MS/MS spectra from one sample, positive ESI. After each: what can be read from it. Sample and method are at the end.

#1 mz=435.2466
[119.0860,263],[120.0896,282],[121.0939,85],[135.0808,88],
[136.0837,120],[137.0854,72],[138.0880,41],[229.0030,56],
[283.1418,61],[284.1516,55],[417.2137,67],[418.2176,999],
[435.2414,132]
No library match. Candidate ion formulas, none certain: C21H36N2NaO6+ 0.14. Low-mass fragments fit 119.0860 C9H11+. Eluted at 40 s.

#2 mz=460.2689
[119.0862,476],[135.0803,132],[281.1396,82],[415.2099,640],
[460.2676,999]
Ion formula probably C26H38NO6+. Eluted at 40 s.
Assigned peaks: m/z 460.2676 precursor; m/z 415.2099 C24H31O6+ loss of C2H7N; m/z 281.1396 C15H21O5+; m/z 135.0803 C9H11O+; m/z 119.0862 C9H11+

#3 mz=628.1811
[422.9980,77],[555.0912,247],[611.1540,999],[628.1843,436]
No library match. Candidate ion formulas, none certain: C34H30NO11+ 0.51. The first would be C34H26O11 as [M+NH4]+. Under C34H30NO11+: main product ions: 611.1540 C34H27O11+, 555.0912 C30H19O11+. Precursor loses NH3 to 611.1540. Eluted at 41 s.

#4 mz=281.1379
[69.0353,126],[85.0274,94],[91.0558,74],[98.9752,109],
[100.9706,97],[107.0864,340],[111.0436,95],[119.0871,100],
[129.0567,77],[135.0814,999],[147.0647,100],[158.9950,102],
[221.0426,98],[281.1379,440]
Ion formula C15H21O5+; adduct and structure open. A better scan would help confirm this. Eluted at 42 s.
Assigned peaks: m/z 281.1379 precursor; m/z 147.0647 C6H11O4+; m/z 135.0814 C9H11O+; m/z 111.0436 C6H7O2+; m/z 107.0864 C8H11+; m/z 85.0274 C4H5O2+
Chance of each structure for C15H22O6 [M+H-H2O]+: Cc1ccc(C2OC(CO)C(O)C(C(O)CO)O2)cc1C: 0.15; Cc1ccc(C2OCC(O)C(C(O)C(O)CO)O2)cc1C: 0.06; other: 0.79

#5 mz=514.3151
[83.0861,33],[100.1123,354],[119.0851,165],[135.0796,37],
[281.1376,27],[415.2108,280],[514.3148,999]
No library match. Candidate ion formulas, none certain: C30H44NO6+ 0.52. Under C30H44NO6+: peaks explained: 415.2108 C24H31O6+, 281.1376 C15H21O5+, 135.0796 C9H11O+, 119.0851 C9H11+, 100.1123 C6H14N+, 83.0861 C6H11+. Eluted at 47 s.

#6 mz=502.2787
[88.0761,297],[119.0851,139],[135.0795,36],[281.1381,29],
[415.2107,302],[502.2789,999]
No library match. Candidate ion formulas, none certain: C28H40NO7+ 0.57. Under C28H40NO7+: fragment formulas: 415.2107 C24H31O6+, 281.1381 C15H21O5+, 135.0795 C9H11O+, 119.0851 C9H11+, 88.0761 C4H10NO+. Eluted at 49 s.

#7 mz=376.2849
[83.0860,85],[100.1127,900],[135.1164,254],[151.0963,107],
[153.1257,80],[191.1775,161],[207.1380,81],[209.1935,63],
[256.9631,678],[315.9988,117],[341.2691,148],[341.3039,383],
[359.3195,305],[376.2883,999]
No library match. Formula: undetermined. Low-mass fragments fit 100.1127 C6H14N+, 83.0860 C6H11+. Eluted at 53 s.

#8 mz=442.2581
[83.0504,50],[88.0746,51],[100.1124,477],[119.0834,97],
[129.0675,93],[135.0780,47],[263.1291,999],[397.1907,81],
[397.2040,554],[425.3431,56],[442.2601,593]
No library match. Formula: undetermined. Precursor loses C2H7N to 397.2040. Low-mass fragments fit 100.1124 C6H14N+, 88.0746 C4H10NO+. Eluted at 64 s.

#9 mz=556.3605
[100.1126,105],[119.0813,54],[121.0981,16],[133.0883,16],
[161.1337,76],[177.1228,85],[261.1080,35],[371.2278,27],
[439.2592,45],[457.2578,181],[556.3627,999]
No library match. Formula: undetermined. Low-mass fragments fit 161.1337 C12H17+, 119.0813 C4H11N2O2+, 100.1126 C6H14N+. Eluted at 64 s.

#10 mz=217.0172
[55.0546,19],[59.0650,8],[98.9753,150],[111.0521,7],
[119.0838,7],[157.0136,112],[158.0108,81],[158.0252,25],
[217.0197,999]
Reads as iron adduct ion (FeC10H11NO+). Eluted at 65 s.

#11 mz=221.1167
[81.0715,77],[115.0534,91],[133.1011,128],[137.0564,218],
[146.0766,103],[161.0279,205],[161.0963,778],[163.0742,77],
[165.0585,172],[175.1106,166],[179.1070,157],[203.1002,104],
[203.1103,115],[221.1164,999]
Ion formula C13H17O3+; adduct and structure open. A better scan would help confirm this. Eluted at 65 s.
Assigned peaks: m/z 221.1164 precursor; m/z 179.1070 C11H15O2+ loss of C2H2O; m/z 175.1106 C12H15O+ loss of CH2O2; m/z 163.0742 C10H11O2+ loss of C3H6O; m/z 161.0963 C11H13O+ loss of C2H4O2; m/z 133.1011 C10H13+ loss of C3H4O3; m/z 115.0534 C9H7+

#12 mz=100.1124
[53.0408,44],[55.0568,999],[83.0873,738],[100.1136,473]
Ion formula C6H14N+; adduct and structure open. Eluted at 68 s.

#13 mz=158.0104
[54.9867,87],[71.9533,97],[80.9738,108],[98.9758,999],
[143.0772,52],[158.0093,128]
Reads as inorganic or metal-containing ion. Eluted at 68 s.

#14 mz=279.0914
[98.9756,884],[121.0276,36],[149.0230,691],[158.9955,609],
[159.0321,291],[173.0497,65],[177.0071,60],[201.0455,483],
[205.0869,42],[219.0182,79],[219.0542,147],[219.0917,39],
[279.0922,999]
Reads as metal adduct ion. Eluted at 68 s.

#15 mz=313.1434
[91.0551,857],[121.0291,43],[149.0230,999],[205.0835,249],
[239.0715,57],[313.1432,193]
Likely Benzyl butyl phthalate, CCCCOC(=O)c1ccccc1C(=O)OCc1ccccc1 or a close isomer (C19H20O4, [M+H]+). Eluted at 68 s.
Assigned peaks: m/z 313.1432 precursor; m/z 239.0715 C15H11O3+ loss of C4H10O; m/z 149.0230 C8H5O3+; m/z 121.0291 C7H5O2+; m/z 91.0551 C7H7+
Chance of each structure for C19H20O4 [M+H]+: Benzyl butyl phthalate, CCCCOC(=O)c1ccccc1C(=O)OCc1ccccc1: 0.45; other: 0.55

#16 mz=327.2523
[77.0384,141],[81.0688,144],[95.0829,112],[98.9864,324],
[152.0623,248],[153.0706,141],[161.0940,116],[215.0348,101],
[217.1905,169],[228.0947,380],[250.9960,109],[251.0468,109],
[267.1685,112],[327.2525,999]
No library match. Formula: undetermined. Low-mass fragments fit 77.0384 C6H5+. Eluted at 68 s.

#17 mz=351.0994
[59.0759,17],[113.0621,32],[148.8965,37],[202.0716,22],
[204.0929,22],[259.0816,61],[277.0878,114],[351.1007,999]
Ion formula probably C19H20KO4+. This ion alone may not settle the call. Eluted at 68 s.

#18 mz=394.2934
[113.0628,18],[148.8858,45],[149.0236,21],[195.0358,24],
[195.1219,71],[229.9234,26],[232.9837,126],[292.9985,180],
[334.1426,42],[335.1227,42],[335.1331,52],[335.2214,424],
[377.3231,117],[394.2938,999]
Ion formula C21H41NNaO4+; adduct and structure open. A better scan would help confirm this. Eluted at 69 s.

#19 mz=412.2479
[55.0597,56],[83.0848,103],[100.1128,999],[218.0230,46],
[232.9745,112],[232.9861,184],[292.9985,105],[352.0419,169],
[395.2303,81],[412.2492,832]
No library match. Candidate ion formulas, none certain: C25H34NO4+ 0.16. Low-mass fragments fit 100.1128 C6H14N+, 83.0848 C6H11+. Eluted at 69 s.

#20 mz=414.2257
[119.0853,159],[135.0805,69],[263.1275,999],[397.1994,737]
Ion C24H32NO5+, likely [M+NH4]+ of C24H28O5; structure open. Eluted at 71 s.
Assigned peaks: m/z 397.1994 C24H29O5+ loss of NH3; m/z 263.1275 C15H19O4+; m/z 135.0805 C9H11O+; m/z 119.0853 C9H11+

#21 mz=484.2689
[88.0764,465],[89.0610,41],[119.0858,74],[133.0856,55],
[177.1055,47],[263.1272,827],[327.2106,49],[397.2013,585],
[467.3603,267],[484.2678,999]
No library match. Candidate ion formulas, none certain: C28H38NO6+ 0.42. Low-mass fragments fit 119.0858 C9H11+, 88.0764 C4H10NO+. Eluted at 71 s.

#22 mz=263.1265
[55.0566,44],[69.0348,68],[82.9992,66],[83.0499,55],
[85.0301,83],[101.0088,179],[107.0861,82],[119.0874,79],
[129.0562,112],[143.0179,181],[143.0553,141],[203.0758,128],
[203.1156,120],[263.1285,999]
Ion formula probably C15H19O4+. A better scan would help confirm this. Eluted at 73 s.

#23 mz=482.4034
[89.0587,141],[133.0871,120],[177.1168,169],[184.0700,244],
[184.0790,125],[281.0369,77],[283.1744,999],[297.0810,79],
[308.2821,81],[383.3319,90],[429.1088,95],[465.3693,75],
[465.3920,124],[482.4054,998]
Ion C25H56NO7+, likely [M+NH4]+ of C25H52O7; structure open. A better scan would help confirm this. Eluted at 74 s.
Assigned peaks: m/z 482.4054 precursor; m/z 283.1744 C12H27O7+
Chance of each structure for C25H52O7 [M+NH4]+: CCCCCCCCCCCCCOCCOCCOCCOCCOCCOCCO: 0.18; CCCCCCCCCCCC(C)OCCOCCOCCOCCOCCOCCO (in silico): 0.08; other: 0.74

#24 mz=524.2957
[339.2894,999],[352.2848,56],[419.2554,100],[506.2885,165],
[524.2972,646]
Tentatively the lipid LPS 18:1 (C24H46NO9P, [M+H]+). Eluted at 74 s.
Assigned peaks: m/z 524.2972 precursor; m/z 506.2885 C24H45NO8P+ loss of H2O; m/z 419.2554 C21H40O6P+; m/z 352.2848 C21H38NO3+; m/z 339.2894 C21H39O3+

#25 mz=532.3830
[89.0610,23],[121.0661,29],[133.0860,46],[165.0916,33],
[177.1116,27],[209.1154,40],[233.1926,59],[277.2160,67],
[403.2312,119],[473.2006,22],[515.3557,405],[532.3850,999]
Likely CC(C)(C)CC(C)(C)c1ccc(OCCOCCOCCOCCOCCOCCOCCO)cc1 (C28H50O8, [M+NH4]+). Eluted at 75 s.
Assigned peaks: m/z 532.3850 precursor; m/z 515.3557 C28H51O8+ loss of NH3; m/z 403.2312 C20H35O8+ (*c1ccc(OCCOCCOCCOCCOCCOCCOCCO)cc1); m/z 277.2160 C18H29O2+ (*CCOCCOc1ccc(C(C)(C)CC(C)(C)C)cc1); m/z 165.0916 C10H13O2+; m/z 121.0661 C8H9O+
Chance of each structure for C28H50O8 [M+NH4]+: CC(C)(C)CC(C)(C)c1ccc(OCCOCCOCCOCCOCCOCCOCCO)cc1: 0.74; CCCCCC(C)(C)c1ccc(OCCOCCOCCOCCOCCOCCOCCO)cc1: 0.04; other: 0.22

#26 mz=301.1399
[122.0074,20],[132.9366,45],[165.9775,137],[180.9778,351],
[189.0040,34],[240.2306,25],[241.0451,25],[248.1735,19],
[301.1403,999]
Ion formula probably C16H22NaO4+. Eluted at 76 s.

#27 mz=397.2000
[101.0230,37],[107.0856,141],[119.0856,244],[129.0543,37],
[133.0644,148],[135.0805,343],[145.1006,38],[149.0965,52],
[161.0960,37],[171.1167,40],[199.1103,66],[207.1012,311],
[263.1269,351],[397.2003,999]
Ion formula probably C24H29O5+. Eluted at 76 s.
Assigned peaks: m/z 397.2003 precursor; m/z 263.1269 C15H19O4+; m/z 207.1012 C12H15O3+; m/z 171.1167 C13H15+; m/z 161.0960 C11H13O+; m/z 149.0965 C10H13O+; m/z 145.1006 C11H13+; m/z 135.0805 C9H11O+; m/z 133.0644 C9H9O+; m/z 129.0543 C6H9O3+; m/z 119.0856 C9H11+; m/z 107.0856 C8H11+; m/z 101.0230 C4H5O3+
Chance of each structure for C24H30O6 [M+H-H2O]+: Dimethyldibenzylidene sorbitol, Cc1ccc(C2OC3COC(c4ccc(C)c(C)c4)OC3C(C(O)CO)O2)cc1C: 0.10; Cc1cc(C)cc(C2OC3COC(c4cc(C)cc(C)c4)OC3C(C(O)CO)O2)c1: 0.03; other: 0.87

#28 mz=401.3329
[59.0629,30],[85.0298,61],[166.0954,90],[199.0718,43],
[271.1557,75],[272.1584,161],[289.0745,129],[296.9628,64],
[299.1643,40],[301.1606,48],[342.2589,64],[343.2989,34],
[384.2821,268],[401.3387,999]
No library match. Formula: undetermined. Precursor loses C3H9N to 342.2589. Eluted at 76 s.

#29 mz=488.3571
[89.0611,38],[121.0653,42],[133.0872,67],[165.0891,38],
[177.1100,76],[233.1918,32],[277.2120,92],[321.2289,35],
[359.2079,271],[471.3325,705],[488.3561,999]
Likely CC(C)(C)CC(C)(C)c1ccc(OCCOCCOCCOCCOCCOCCO)cc1 (C26H46O7, [M+NH4]+). Eluted at 77 s.
Assigned peaks: m/z 488.3561 precursor; m/z 471.3325 C26H47O7+ loss of NH3; m/z 359.2079 C18H31O7+ (*c1ccc(OCCOCCOCCOCCOCCOCCO)cc1); m/z 321.2289 C16H33O6+; m/z 233.1918 C16H25O+ (*CCOc1ccc(C(C)(C)CC(C)(C)C)cc1); m/z 121.0653 C8H9O+
Chance of each structure for C26H46O7 [M+NH4]+: CC(C)(C)CC(C)(C)c1ccc(OCCOCCOCCOCCOCCOCCO)cc1: 0.78; other: 0.22

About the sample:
Species: Mus musculus
Genotype: wild type
Method: QTOF positive mode
Treatment: control diet
Material: sciatic nerve
Strain: BL6 (C57BL/6J)
Time: 36 weeks of age
Project: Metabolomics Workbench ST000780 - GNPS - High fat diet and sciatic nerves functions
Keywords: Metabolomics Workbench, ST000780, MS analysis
